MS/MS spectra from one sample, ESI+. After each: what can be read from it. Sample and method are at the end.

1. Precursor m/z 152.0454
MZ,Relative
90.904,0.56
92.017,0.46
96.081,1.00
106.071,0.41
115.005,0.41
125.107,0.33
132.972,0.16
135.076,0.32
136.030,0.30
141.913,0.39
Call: Formula: undetermined. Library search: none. tR 3.6 min.

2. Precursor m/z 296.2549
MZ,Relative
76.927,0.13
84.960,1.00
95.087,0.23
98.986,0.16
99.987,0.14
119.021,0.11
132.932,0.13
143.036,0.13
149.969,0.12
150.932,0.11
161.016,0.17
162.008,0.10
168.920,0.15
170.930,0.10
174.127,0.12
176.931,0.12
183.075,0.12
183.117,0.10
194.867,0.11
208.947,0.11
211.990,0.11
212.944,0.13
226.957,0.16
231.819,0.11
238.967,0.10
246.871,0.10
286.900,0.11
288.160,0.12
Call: Composition C16H35NNaO2+; not identified further. This ion alone may not settle the call. Much of the strong signal is not assigned to this ion. tR 4.4 min.

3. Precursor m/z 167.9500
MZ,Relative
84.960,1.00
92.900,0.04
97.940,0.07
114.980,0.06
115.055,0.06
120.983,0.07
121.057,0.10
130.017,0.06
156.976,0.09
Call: Reads as inorganic or metal-containing ion. tR 5.1 min.

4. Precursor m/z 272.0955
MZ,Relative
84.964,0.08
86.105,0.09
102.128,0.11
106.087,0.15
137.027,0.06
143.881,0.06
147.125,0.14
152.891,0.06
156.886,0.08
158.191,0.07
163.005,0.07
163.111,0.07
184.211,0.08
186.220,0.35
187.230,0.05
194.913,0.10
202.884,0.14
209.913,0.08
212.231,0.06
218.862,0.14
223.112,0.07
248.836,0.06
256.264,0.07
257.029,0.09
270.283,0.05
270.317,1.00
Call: Low-mass fragments fit 147.125 C5H15N4O+, 102.128 C6H16N+. Formula: undetermined. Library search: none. tR 5.3 min.

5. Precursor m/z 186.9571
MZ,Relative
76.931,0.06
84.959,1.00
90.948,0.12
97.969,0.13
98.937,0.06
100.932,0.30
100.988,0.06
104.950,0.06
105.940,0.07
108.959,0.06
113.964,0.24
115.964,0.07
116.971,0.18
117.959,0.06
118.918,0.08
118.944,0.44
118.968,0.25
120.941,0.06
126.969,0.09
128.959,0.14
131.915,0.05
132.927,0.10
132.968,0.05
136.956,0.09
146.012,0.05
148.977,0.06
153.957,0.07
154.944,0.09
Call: Reads as inorganic or metal-containing ion. tR 5.8 min.

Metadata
Instrument: maXis
Method: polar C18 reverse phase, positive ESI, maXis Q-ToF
Run type: blank
Data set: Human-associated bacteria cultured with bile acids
